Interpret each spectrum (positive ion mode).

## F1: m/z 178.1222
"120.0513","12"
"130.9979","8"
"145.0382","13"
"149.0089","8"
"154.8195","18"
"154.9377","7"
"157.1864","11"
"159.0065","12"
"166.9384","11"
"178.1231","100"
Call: Tentative composition C11H16NO+. This scan alone may not settle the call. tR 4.7 min.

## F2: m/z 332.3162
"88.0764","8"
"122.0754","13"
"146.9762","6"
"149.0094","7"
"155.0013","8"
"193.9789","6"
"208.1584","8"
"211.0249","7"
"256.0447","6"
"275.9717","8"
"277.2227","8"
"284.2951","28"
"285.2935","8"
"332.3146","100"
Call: Tentative composition C19H42NO3+. This scan alone may not settle the call. tR 4.0 min.

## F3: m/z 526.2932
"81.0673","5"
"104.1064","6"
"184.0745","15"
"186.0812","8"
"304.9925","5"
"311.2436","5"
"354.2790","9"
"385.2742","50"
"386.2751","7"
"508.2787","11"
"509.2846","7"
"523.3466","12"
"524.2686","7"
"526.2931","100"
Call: Tentative composition C27H45NO7P+. Class: Glycerophospholipids. tR 4.2 min.
Peak assignments: 104.1064 C5H14NO+ | 385.2742 C25H37O3+ | 508.2787 C27H43NO6P+ | 526.2931 C27H45NO7P+ (precursor)

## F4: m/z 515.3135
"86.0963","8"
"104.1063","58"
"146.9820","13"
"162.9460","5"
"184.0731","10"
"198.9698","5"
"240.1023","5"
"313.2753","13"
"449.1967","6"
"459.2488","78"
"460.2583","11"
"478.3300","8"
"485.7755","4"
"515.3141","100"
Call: Mass differences fit C4H8 to 459.2488. By mass alone: 104.1063 C5H14NO+, 86.0963 C5H12N+. Commonly read as 104.1063 (choline), though other structures fit. No formula scored well. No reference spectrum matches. tR 4.4 min.

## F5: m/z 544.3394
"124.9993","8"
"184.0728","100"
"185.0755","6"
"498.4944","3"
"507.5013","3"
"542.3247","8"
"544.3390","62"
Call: Likely formula C28H50NO7P ([M+H]+, ion C28H51NO7P+). Class: Glycerophospholipids. tR 4.1 min.
Peak assignments: 124.9993 C2H6O4P+ | 184.0728 C5H15NO4P+ | 544.3390 C28H51NO7P+ (precursor)

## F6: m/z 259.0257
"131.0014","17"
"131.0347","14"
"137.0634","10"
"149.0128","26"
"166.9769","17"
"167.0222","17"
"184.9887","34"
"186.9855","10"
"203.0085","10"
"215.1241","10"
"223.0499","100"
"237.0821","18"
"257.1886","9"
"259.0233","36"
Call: Reads as iron adduct ion (FeC9H15O5+). This scan alone may not settle the call. tR 4.6 min.

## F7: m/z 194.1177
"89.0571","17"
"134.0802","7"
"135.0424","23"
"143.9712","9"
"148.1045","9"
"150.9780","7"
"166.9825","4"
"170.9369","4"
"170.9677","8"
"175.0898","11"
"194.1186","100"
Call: Tentative composition C11H16NO2+. tR 4.5 min.

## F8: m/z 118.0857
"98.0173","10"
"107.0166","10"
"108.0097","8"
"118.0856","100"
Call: Tentative composition C5H12NO2+. tR 4.0 min.

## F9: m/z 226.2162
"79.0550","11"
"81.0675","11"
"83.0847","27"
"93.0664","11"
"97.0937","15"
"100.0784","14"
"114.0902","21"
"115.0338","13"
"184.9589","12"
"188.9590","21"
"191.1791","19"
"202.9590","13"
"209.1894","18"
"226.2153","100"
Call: Tentative composition C14H28NO+. tR 4.4 min.

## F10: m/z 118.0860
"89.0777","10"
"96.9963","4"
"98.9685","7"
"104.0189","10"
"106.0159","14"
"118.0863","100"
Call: The ion is C5H12NO2+. tR 4.0 min.

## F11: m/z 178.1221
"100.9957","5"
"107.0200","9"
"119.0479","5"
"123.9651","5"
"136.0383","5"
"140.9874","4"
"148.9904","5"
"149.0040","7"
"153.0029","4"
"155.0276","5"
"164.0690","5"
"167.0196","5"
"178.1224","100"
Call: The ion is C11H16NO+. This scan alone may not settle the call. tR 3.9 min.

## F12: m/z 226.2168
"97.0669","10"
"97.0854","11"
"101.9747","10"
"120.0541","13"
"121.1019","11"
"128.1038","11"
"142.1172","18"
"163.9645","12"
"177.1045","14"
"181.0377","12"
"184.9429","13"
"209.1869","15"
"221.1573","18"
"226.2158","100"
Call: Tentative composition C14H28NO+. tR 4.5 min.

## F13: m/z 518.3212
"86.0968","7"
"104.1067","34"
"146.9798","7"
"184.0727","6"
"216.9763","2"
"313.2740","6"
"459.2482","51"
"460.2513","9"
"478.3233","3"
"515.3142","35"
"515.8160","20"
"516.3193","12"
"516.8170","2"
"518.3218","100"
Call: Probably LPC 16:0, C24H50NO7P, as [M+Na]+. tR 4.5 min.
Peak assignments: 86.0968 C5H12N+ | 104.1067 C5H14NO+ | 313.2740 C19H37O3+ | 459.2482 C21H41NaO7P+

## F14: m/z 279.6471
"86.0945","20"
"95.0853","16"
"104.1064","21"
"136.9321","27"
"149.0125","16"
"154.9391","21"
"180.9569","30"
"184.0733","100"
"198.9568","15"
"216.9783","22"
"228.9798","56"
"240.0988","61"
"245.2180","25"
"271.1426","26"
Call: No formula scored well. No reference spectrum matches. tR 4.2 min.

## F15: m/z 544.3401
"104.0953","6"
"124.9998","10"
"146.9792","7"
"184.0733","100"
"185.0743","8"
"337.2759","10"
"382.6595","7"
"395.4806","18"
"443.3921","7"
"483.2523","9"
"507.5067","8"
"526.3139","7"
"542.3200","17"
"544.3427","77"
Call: Likely formula C28H50NO7P ([M+H]+, ion C28H51NO7P+). Class: Glycerophospholipids. tR 4.1 min.
Peak assignments: 124.9998 C2H6O4P+ | 184.0733 C5H15NO4P+ | 544.3427 C28H51NO7P+ (precursor)

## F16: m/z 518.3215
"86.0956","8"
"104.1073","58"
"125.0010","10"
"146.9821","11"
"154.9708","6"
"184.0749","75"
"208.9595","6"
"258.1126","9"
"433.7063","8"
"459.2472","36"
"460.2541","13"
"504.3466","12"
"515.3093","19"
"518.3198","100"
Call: Tentative composition C24H50NNaO7P+. Class: Glycerophospholipids. tR 4.7 min.
Peak assignments: 86.0956 C5H12N+ | 104.1073 C5H14NO+ | 146.9821 C2H5NaO4P+ | 184.0749 C12H10NO+ | 459.2472 C21H41NaO7P+ | 518.3198 C24H50NNaO7P+ (precursor)

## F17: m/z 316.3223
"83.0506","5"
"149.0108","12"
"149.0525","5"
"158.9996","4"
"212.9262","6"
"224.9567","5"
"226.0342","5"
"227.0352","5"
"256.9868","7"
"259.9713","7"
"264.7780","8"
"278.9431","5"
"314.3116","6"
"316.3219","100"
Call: Tentative composition C19H42NO2+. This scan alone may not settle the call. tR 4.0 min.

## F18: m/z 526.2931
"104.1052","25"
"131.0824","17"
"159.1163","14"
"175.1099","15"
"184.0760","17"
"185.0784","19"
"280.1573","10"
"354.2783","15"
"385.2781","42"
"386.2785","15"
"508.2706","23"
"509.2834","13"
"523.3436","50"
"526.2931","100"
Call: Tentative composition C27H45NO7P+. tR 4.2 min.

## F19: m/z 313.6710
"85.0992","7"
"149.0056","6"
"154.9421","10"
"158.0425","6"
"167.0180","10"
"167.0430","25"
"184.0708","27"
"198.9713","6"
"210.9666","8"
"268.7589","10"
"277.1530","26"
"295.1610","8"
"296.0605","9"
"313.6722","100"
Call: No formula scored well. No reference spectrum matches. tR 4.4 min.

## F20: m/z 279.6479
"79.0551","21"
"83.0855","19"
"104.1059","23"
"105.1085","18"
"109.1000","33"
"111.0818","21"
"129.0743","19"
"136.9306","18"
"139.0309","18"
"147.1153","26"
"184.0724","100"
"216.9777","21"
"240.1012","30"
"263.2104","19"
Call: By mass alone: 79.0551 C6H7+. No formula scored well. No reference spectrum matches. tR 4.2 min.

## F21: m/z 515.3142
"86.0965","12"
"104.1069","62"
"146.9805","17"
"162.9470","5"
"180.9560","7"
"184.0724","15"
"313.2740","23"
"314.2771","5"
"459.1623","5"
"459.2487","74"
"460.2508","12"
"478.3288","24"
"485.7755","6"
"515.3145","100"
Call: Tentative composition C26H47N2O6S+. This ion alone may not settle the call. tR 4.5 min.
Peak assignments: 86.0965 C5H12N+ | 104.1069 C5H14NO+ | 180.9560 C2HN2O6S+ | 313.2740 C19H37O3+ | 459.2487 C22H39N2O6S+ | 515.3145 C26H47N2O6S+ (precursor)

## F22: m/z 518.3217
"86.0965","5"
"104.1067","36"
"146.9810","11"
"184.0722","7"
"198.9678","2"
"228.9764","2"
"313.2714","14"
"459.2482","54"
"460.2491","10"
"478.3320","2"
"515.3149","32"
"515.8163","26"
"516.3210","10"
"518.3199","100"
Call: Probably LPC 16:0, C24H50NO7P, as [M+Na]+. tR 4.4 min.
Peak assignments: 86.0965 C5H12N+ | 104.1067 C5H14NO+ | 146.9810 C2H5NaO4P+ | 313.2714 C19H37O3+ | 459.2482 C21H41NaO7P+ | 478.3320 C24H49NO6P+ | 518.3199 C24H50NNaO7P+ (precursor)

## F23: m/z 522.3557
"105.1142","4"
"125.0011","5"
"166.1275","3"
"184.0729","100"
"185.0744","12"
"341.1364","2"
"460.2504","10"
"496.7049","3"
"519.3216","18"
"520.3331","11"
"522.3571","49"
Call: The ion is C26H53NO7P+. Class: Glycerophospholipids. This scan alone may not settle the call. tR 4.5 min.
Peak assignments: 184.0729 C5H15NO4P+ | 522.3571 C26H53NO7P+ (precursor)

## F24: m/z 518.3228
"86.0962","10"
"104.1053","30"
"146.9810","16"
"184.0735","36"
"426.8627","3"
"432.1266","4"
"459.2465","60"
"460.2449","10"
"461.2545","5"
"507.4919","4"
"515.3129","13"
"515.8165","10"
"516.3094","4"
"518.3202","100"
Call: Tentatively the lipid LPC 16:0 (C24H50NO7P, [M+Na]+). This scan alone may not settle the call. tR 4.6 min.
Peak assignments: 86.0962 C5H12N+ | 146.9810 C2H5NaO4P+ | 459.2465 C21H41NaO7P+ | 460.2449 C20H40NNaO7P+ | 518.3202 C24H50NNaO7P+ (precursor)

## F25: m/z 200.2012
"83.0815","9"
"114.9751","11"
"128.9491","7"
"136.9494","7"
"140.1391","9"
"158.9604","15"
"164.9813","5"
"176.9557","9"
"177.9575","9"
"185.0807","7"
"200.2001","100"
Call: The ion is C12H26NO+. This scan alone may not settle the call. tR 4.1 min.

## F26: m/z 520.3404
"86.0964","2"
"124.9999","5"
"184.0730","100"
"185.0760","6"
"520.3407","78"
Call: Probably LPC 18:2, C26H50NO7P, as [M+H]+. tR 4.1 min.
Peak assignments: 124.9999 C2H6O4P+ | 184.0730 C5H15NO4P+ | 520.3407 C26H51NO7P+ (precursor)

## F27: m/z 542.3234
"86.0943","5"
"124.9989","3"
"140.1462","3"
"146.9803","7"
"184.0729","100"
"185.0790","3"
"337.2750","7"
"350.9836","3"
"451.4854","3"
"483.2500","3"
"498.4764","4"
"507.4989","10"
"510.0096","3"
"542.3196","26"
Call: Tentatively the lipid LPC 20:5 (C28H48NO7P, [M+H]+). This scan alone may not settle the call. tR 4.1 min.
Peak assignments: 184.0729 C5H15NO4P+ | 337.2750 C21H37O3+ | 542.3196 C28H49NO7P+ (precursor)

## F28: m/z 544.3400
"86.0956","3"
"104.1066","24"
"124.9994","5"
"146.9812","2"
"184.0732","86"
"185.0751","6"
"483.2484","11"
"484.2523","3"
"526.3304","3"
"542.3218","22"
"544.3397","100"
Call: Tentatively the lipid LPC 20:4 (C28H50NO7P, [M+H]+). tR 4.2 min.
Peak assignments: 104.1066 C5H14NO+ | 124.9994 C2H6O4P+ | 184.0732 C5H15NO4P+ | 544.3397 C28H51NO7P+ (precursor)

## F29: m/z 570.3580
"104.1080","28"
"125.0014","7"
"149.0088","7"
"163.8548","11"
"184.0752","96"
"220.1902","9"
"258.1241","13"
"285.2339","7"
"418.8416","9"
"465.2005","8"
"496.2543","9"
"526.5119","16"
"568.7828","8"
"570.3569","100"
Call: Tentatively the lipid LPC 22:5 (C30H52NO7P, [M+H]+). tR 4.6 min.
Peak assignments: 104.1080 C5H14NO+ | 184.0752 C12H10NO+ | 220.1902 C11H26NO3+ | 258.1241 C12H21NO3P+ | 570.3569 C30H53NO7P+ (precursor)

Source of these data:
Source: Mus musculus
MS platform: maXis
Preparation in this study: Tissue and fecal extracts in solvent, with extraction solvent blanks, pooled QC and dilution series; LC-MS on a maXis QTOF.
Study: CalTech murine model autism study
MassIVE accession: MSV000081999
